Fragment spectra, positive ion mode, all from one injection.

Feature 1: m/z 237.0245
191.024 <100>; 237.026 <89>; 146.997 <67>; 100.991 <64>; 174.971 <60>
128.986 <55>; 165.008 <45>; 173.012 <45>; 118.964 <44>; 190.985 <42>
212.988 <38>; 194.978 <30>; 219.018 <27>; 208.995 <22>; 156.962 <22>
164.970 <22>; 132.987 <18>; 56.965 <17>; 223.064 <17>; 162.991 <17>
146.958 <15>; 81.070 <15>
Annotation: Likely metal adduct ion. The spectrum may be mixed. Elutes at 1.1 min. CE 32.

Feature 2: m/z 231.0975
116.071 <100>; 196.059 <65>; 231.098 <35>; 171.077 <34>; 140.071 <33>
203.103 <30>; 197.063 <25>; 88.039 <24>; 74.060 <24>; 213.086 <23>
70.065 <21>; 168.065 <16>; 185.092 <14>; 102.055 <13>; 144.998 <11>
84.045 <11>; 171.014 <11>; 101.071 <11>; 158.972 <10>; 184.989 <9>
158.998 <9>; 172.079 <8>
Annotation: [M+H]+ of C9H14N2O5; probably Aspartyl-proline, NC(CC(=O)O)C(=O)N1CCCC1C(=O)O or a near isomer. Class: Carboxylic acids and derivatives. Elutes at 1.1 min. CE 32.
Ranked candidates for C9H14N2O5 [M+H]+: 72% Aspartyl-proline, NC(CC(=O)O)C(=O)N1CCCC1C(=O)O; 28% none of these
Peak formulas, by exact mass: m/z 70.065 C4H8N+ loss of C5H7NO5; m/z 74.060 C3H8NO+ loss of C6H7NO4; m/z 84.045 C4H6NO+ loss of C5H9NO4; m/z 88.039 C3H6NO2+ loss of C6H9NO3; m/z 101.071 C4H9N2O+ loss of C5H6O4; m/z 102.055 C4H8NO2+ loss of C5H7NO3; m/z 116.071 C5H10NO2+ loss of C4H5NO3; m/z 140.071 C7H10NO2+ loss of C2H5NO3; m/z 168.065 C8H10NO3+ loss of CH5NO2; m/z 171.077 C7H11N2O3+ loss of C2H4O2; m/z 185.092 C8H13N2O3+ loss of CH2O2; m/z 203.103 C8H15N2O4+ loss of CO; m/z 231.098 C9H15N2O5+ precursor

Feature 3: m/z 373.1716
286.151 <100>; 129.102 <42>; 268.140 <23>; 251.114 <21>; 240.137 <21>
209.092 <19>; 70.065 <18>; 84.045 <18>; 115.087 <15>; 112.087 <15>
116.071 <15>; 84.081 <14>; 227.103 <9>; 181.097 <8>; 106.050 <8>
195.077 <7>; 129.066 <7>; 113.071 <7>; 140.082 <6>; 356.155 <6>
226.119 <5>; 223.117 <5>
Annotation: Ion formula C15H25N4O7+; adduct and structure open. This scan alone may not settle the call. The spectrum may be mixed. Elutes at 1.1 min. CE 32.
Ranked candidates: 17% Glu-Lys-Asp, NCCCCC(NC(=O)C(N)CCC(=O)O)C(=O)NC(CC(=O)O)C(=O)O as [M+H-H2O]+; 4% NCCCCC(NC(=O)C1CCC(=O)N1)C(=O)NC(CC(=O)O)C(=O)O as [M+H]+ (in silico); 79% none of these
Peak formulas, by exact mass: m/z 70.065 C4H8N+; m/z 84.045 C4H6NO+; m/z 84.081 C5H10N+; m/z 106.050 C3H8NO3+; m/z 112.087 C5H10N3+; m/z 113.071 C5H9N2O+; m/z 115.087 C5H11N2O+; m/z 116.071 C5H10NO2+; m/z 129.066 C5H9N2O2+; m/z 129.102 C6H13N2O+; m/z 140.082 C6H10N3O+; m/z 181.097 C9H13N2O2+ loss of C6H12N2O5; m/z 195.077 C9H11N2O3+ loss of C6H14N2O4; m/z 209.092 C10H13N2O3+ loss of C5H12N2O4; m/z 226.119 C10H16N3O3+ loss of C5H9NO4; m/z 227.103 C10H15N2O4+ loss of C5H10N2O3; m/z 240.137 C14H16N4+•; m/z 251.114 C11H15N4O3+ loss of C4H10O4; m/z 268.140 C10H22NO7+ loss of C5H3N3

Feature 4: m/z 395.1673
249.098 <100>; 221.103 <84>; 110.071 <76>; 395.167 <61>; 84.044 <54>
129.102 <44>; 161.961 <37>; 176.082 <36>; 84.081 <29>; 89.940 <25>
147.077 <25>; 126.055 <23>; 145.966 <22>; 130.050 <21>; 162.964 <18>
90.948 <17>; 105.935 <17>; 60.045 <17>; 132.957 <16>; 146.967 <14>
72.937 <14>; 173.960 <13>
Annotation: Ion C16H23N6O6+, likely [M+H]+ of C16H22N6O6; structure open. The spectrum may be mixed. Elutes at 1.1 min. CE 32.
Ranked candidates for C16H22N6O6 [M+H]+: 20% NC(=O)CCC(NC(=O)C(Cc1cnc[nH]1)NC(=O)C1CCC(=O)N1)C(=O)O (in silico); 80% none of these
Peak formulas, by exact mass: m/z 60.045 C2H6NO+; m/z 84.044 C4H6NO+; m/z 84.081 C5H10N+; m/z 110.071 C5H8N3+; m/z 126.055 C6H8NO2+; m/z 129.102 C6H13N2O+; m/z 130.050 C5H8NO3+; m/z 147.077 C5H11N2O3+; m/z 176.082 C9H10N3O+; m/z 221.103 C10H13N4O2+ loss of C6H10N2O4; m/z 249.098 C11H13N4O3+ loss of C5H10N2O3; m/z 395.167 C16H23N6O6+ precursor

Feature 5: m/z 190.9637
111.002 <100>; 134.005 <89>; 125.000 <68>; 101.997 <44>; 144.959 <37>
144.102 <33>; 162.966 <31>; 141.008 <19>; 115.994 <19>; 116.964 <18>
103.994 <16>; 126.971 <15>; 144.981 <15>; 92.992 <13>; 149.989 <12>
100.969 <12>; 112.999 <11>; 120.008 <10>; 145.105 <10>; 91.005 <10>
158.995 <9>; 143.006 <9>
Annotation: Likely inorganic or metal-containing ion. This scan alone may not settle the call. Elutes at 1.1 min. CE 32.

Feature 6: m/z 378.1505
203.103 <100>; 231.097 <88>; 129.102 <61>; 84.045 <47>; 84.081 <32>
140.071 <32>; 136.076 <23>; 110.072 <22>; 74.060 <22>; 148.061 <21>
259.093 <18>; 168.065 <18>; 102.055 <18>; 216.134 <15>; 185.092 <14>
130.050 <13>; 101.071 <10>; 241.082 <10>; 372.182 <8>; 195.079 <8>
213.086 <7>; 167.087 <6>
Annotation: [M+H]+ of C14H23N3O9; a weak lead is Thr-Glu-Glu, CC(O)C(N)C(=O)NC(CCC(=O)O)C(=O)NC(CCC(=O)O)C(=O)O or something close to it. Elutes at 1.1 min. CE 32.
Ranked candidates for C14H23N3O9 [M+H]+: 35% Thr-Glu-Glu, CC(O)C(N)C(=O)NC(CCC(=O)O)C(=O)NC(CCC(=O)O)C(=O)O; 65% none of these
Peak formulas, by exact mass: m/z 74.060 C3H8NO+; m/z 84.045 C4H6NO+; m/z 84.081 C5H10N+; m/z 101.071 C4H9N2O+; m/z 102.055 C4H8NO2+; m/z 110.072 C5H8N3+; m/z 129.102 C6H13N2O+; m/z 130.050 C5H8NO3+; m/z 136.076 C8H10NO+; m/z 140.071 C7H10NO2+; m/z 148.061 C5H10NO4+; m/z 168.065 C8H10NO3+; m/z 185.092 C8H13N2O3+ loss of C6H11NO6; m/z 203.103 C8H15N2O4+ loss of C6H9NO5; m/z 216.134 C9H18N3O3+ loss of C5H6O6; m/z 231.097 C9H15N2O5+ loss of C5H9NO4; m/z 241.082 C10H13N2O5+ loss of C4H11NO4; m/z 259.093 C10H15N2O6+ loss of C4H9NO3

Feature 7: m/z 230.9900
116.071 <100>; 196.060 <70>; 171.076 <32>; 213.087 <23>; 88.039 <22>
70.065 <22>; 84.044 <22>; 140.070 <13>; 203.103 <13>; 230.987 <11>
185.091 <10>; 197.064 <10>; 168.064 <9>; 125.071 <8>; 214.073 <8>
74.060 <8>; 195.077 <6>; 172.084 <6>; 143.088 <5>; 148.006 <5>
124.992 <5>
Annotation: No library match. No confident formula. Elutes at 1.1 min. CE 32.

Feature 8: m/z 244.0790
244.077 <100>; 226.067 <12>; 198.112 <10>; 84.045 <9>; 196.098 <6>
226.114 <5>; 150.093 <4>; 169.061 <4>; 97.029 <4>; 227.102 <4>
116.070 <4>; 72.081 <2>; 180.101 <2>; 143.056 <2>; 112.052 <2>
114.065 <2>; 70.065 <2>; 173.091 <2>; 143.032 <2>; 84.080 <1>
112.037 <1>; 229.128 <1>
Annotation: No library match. No confident formula. Fragments with one fitting formula: 169.061 C7H9N2O3+, 84.080 C5H10N+, 84.045 C4H6NO+, 72.081 C4H10N+, 70.065 C4H8N+. Elutes at 1.1 min. CE 32.

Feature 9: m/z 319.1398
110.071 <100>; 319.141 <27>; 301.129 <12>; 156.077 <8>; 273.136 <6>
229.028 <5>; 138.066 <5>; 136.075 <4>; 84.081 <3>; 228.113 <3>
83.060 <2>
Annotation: [M+H]+ of C15H18N4O4; a weak lead is histidyltyrosine, NC(Cc1cnc[nH]1)C(=O)NC(Cc1ccc(O)cc1)C(=O)O or something close to it. Class: Carboxylic acids and derivatives. Elutes at 1.1 min. CE 32.
Ranked candidates for C15H18N4O4 [M+H]+: 35% histidyltyrosine, NC(Cc1cnc[nH]1)C(=O)NC(Cc1ccc(O)cc1)C(=O)O; 65% none of these
Peak formulas, by exact mass: m/z 110.071 C5H8N3+; m/z 138.066 C6H8N3O+ loss of C9H11NO3; m/z 156.077 C6H10N3O2+ loss of C9H9NO2; m/z 301.129 C15H17N4O3+ loss of H2O; m/z 319.141 C15H19N4O4+ precursor

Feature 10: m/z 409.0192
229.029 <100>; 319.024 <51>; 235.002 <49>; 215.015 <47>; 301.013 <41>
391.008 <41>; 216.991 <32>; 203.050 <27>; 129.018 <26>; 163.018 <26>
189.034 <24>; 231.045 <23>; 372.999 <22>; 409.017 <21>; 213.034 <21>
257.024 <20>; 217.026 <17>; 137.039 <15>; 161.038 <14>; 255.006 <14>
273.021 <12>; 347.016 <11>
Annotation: Likely metal adduct ion. Elutes at 1.2 min. CE 32.

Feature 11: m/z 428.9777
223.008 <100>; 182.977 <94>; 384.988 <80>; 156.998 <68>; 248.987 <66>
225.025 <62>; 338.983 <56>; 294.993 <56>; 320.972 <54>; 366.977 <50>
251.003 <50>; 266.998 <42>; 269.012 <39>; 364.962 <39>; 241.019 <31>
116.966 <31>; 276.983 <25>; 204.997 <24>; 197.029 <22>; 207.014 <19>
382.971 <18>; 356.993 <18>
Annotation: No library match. Candidate ion formulas, none certain: C15H11O11P2+ (score 0.23, explains 96%). Mass differences fit CO2 to 384.988, CH2O2 + H2O to 364.962. Elutes at 1.2 min. CE 32.

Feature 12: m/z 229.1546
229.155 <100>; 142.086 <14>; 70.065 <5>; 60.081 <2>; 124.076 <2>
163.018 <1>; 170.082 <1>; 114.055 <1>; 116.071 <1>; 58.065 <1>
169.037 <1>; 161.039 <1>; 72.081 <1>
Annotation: Tentatively Tmap, CC(C(=O)N1CCCC1C(=O)[O-])[N+](C)(C)C (C11H21N2O3, [M]+). Class: Carboxylic acids and derivatives. Elutes at 1.2 min. CE 32.
Ranked candidates for C11H20N2O3 [M]+: 70% Tmap, CC(C(=O)N1CCCC1C(=O)[O-])[N+](C)(C)C; 30% none of these
Peak formulas, by exact mass: m/z 58.065 C3H8N+ loss of C8H13NO3; m/z 60.081 C3H10N+ loss of C8H11NO3; m/z 70.065 C4H8N+ loss of C7H13NO3; m/z 114.055 C5H8NO2+ loss of C6H13NO; m/z 116.071 C5H10NO2+ loss of C6H11NO; m/z 124.076 C7H10NO+ loss of C4H11NO2; m/z 142.086 C7H12NO2+ loss of C4H9NO; m/z 170.082 C8H12NO3+ loss of C3H9N; m/z 229.155 C11H21N2O3+ precursor

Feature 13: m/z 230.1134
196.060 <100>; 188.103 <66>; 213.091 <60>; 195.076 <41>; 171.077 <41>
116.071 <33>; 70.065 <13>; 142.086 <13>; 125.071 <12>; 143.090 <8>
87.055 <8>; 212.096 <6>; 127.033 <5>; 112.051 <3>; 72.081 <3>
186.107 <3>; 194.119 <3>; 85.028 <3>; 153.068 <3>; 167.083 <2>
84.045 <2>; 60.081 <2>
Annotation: Ion formula C9H16N3O4+; adduct and structure open. Class: Carboxylic acids and derivatives. Elutes at 1.2 min. CE 32.
Peak formulas, by exact mass: m/z 70.065 C4H8N+ loss of C5H8N2O4; m/z 87.055 C3H7N2O+ loss of C6H9NO3; m/z 116.071 C5H10NO2+ loss of C4H6N2O2; m/z 125.071 C6H9N2O+ loss of C3H7NO3; m/z 142.086 C7H12NO2+ loss of C2H4N2O2; m/z 171.077 C7H11N2O3+ loss of C2H5NO; m/z 188.103 C7H14N3O3+ loss of C2H2O; m/z 195.076 C9H11N2O3+ loss of H2O + NH3

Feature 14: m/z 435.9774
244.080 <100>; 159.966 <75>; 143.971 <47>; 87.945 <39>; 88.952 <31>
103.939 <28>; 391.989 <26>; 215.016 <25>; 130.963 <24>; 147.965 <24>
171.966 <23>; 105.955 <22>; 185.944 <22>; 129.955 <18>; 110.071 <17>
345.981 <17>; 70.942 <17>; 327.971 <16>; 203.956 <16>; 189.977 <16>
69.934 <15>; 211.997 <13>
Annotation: Likely inorganic or metal-containing ion. Elutes at 1.2 min. CE 32.

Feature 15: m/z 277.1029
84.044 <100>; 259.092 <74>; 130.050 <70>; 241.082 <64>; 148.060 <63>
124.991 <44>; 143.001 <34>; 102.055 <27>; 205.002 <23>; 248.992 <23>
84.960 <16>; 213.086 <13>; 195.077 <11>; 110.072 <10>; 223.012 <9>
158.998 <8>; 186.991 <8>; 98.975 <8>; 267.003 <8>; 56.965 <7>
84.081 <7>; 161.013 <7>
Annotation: [M+H]+ of C10H16N2O7; a weak lead is Glu-glu, NC(CCC(=O)O)C(=O)NC(CCC(=O)O)C(=O)O or something close to it. Class: Carboxylic acids and derivatives. Elutes at 1.2 min. CE 32.
Ranked candidates for C10H16N2O7 [M+H]+: 61% Glu-glu, NC(CCC(=O)O)C(=O)NC(CCC(=O)O)C(=O)O; 3% .gamma.-Glutamyl-L-glutamic Acid, NC(CCC(=O)NC(CCC(=O)O)C(=O)O)C(=O)O; 36% none of these
Peak formulas, by exact mass: m/z 84.044 C4H6NO+ loss of C6H11NO6; m/z 84.081 C5H10N+ loss of C5H7NO7; m/z 102.055 C4H8NO2+ loss of C6H9NO5; m/z 130.050 C5H8NO3+ loss of C5H9NO4; m/z 148.060 C5H10NO4+ loss of C5H7NO3; m/z 195.077 C9H11N2O3+ loss of CH6O4; m/z 241.082 C10H13N2O5+ loss of 2 H2O; m/z 259.092 C10H15N2O6+ loss of H2O

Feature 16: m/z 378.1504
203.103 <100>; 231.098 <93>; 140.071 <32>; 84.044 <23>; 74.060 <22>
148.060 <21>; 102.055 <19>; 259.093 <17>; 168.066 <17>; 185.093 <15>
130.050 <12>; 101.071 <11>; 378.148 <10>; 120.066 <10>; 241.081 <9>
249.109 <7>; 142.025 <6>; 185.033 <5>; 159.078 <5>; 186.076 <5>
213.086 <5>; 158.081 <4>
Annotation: [M+H]+ of C14H23N3O9; a weak lead is Thr-Glu-Glu, CC(O)C(N)C(=O)NC(CCC(=O)O)C(=O)NC(CCC(=O)O)C(=O)O or something close to it. Elutes at 1.2 min. CE 32.
Ranked candidates for C14H23N3O9 [M+H]+: 35% Thr-Glu-Glu, CC(O)C(N)C(=O)NC(CCC(=O)O)C(=O)NC(CCC(=O)O)C(=O)O; 65% none of these
Peak formulas, by exact mass: m/z 74.060 C3H8NO+; m/z 84.044 C4H6NO+; m/z 101.071 C4H9N2O+; m/z 102.055 C4H8NO2+; m/z 120.066 C4H10NO3+; m/z 130.050 C5H8NO3+; m/z 140.071 C7H10NO2+; m/z 142.025 C4H4N3O3+; m/z 148.060 C5H10NO4+; m/z 158.081 C7H12NO3+; m/z 168.066 C8H10NO3+; m/z 185.093 C8H13N2O3+ loss of C6H11NO6; m/z 186.076 C8H12NO4+ loss of C6H12N2O5; m/z 203.103 C8H15N2O4+ loss of C6H9NO5; m/z 231.098 C9H15N2O5+ loss of C5H9NO4; m/z 241.081 C10H13N2O5+ loss of C4H11NO4; m/z 249.109 C9H17N2O6+ loss of C5H7NO3; m/z 259.093 C10H15N2O6+ loss of C4H9NO3; m/z 378.148 C14H24N3O9+ precursor

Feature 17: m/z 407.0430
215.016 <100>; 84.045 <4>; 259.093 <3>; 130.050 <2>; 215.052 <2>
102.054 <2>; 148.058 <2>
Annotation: Ion C12H16NaO14+, likely [2M+Na]+ of C6H8O7; structure open. This ion alone may not settle the call. Elutes at 1.2 min. CE 32.
Peak formulas, by exact mass: m/z 215.016 C6H8NaO7+ loss of C6H8O7

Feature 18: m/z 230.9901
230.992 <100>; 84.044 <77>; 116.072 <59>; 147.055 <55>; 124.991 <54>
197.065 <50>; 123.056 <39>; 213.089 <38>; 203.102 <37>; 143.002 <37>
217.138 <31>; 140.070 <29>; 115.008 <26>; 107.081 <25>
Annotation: Ion formula C6H8KO7+; adduct and structure open. This ion alone may not settle the call. Some main peaks are unassigned, so the spectrum may be mixed. Elutes at 1.2 min. CE 32.

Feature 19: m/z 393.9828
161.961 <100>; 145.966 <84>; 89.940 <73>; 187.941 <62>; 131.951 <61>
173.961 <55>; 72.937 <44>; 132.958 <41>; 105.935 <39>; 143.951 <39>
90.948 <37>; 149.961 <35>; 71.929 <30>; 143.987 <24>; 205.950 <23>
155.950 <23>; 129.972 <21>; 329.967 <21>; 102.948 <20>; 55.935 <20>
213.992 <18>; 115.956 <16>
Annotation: Likely inorganic or metal-containing ion. Elutes at 1.2 min. CE 32.

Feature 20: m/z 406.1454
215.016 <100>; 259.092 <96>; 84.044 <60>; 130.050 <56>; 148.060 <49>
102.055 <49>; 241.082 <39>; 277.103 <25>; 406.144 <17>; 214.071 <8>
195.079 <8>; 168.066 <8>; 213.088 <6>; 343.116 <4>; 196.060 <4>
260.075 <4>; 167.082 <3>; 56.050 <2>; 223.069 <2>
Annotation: Ion formula C15H24N3O10+; adduct and structure open. Class: Carboxylic acids and derivatives. Elutes at 1.2 min. CE 32.
Peak formulas, by exact mass: m/z 84.044 C4H6NO+; m/z 102.055 C4H8NO2+; m/z 130.050 C5H8NO3+; m/z 148.060 C5H10NO4+; m/z 168.066 C8H10NO3+; m/z 213.088 C9H13N2O4+ loss of C6H11NO6; m/z 214.071 C9H12NO5+ loss of C6H12N2O5; m/z 241.082 C10H13N2O5+ loss of C5H11NO5; m/z 259.092 C10H15N2O6+ loss of C5H9NO4; m/z 277.103 C10H17N2O7+ loss of C5H7NO3; m/z 406.144 C15H24N3O10+ precursor

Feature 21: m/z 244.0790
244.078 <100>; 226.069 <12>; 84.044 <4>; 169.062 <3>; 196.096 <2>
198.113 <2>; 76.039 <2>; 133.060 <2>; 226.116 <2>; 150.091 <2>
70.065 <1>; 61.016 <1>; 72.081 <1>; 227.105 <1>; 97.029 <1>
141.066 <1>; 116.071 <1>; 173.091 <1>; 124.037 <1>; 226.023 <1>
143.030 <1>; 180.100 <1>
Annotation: [M+Na]+ of C8H15NO6; a weak lead is N-acetylglucosamine, CC(=O)NC1C(O)OC(CO)C(O)C1O or something close to it. Class: Organooxygen compounds. Elutes at 1.2 min. CE 32.
Ranked candidates for C8H15NO6 [M+Na]+: 26% N-acetylglucosamine, CC(=O)NC1C(O)OC(CO)C(O)C1O; 8% N-Acetyl-D-Mannosamine, CC(=O)NC(C=O)C(O)C(O)C(O)CO; 6% CN(C=O)C1C(O)OC(CO)C(O)C1O; 60% none of these
Peak formulas, by exact mass: m/z 70.065 C4H8N+ loss of C4H7NaO6; m/z 72.081 C4H10N+ loss of C4H5NaO6; m/z 76.039 C2H6NO2+ loss of C6H9NaO4; m/z 84.044 C4H6NO+ loss of C4H9NaO5; m/z 97.029 C5H5O2+ loss of C3H10NNaO4; m/z 116.071 C5H10NO2+ loss of C3H5NaO4; m/z 124.037 C4H7NNaO2+ loss of C4H8O4; m/z 226.069 C8H13NNaO5+ loss of H2O; m/z 244.078 C8H15NNaO6+ precursor

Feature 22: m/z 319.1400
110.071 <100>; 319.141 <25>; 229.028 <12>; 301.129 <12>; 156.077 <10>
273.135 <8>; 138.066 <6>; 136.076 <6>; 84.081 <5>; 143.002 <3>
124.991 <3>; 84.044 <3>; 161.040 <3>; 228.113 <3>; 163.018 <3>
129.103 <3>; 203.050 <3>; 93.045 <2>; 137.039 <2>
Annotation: [M+H]+ of C15H18N4O4; a weak lead is histidyltyrosine, NC(Cc1cnc[nH]1)C(=O)NC(Cc1ccc(O)cc1)C(=O)O or something close to it. Class: Carboxylic acids and derivatives. Elutes at 1.2 min. CE 32.
Ranked candidates for C15H18N4O4 [M+H]+: 35% histidyltyrosine, NC(Cc1cnc[nH]1)C(=O)NC(Cc1ccc(O)cc1)C(=O)O; 65% none of these
Peak formulas, by exact mass: m/z 84.081 C5H10N+; m/z 110.071 C5H8N3+; m/z 136.076 C8H10NO+ loss of C7H9N3O3; m/z 138.066 C6H8N3O+ loss of C9H11NO3; m/z 156.077 C6H10N3O2+ loss of C9H9NO2; m/z 273.135 C14H17N4O2+ loss of CH2O2; m/z 301.129 C15H17N4O3+ loss of H2O; m/z 319.141 C15H19N4O4+ precursor

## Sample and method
Organism or sample type: Homo sapiens
MS platform: Thermo Q Exactive HF-X Orbitrap
Study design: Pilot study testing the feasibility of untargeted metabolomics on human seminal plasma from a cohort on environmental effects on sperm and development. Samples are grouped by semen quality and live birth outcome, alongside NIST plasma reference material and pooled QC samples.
Clinical group: normal semen quality
Material: seminal plasma
Birth outcome: Not-live birth
This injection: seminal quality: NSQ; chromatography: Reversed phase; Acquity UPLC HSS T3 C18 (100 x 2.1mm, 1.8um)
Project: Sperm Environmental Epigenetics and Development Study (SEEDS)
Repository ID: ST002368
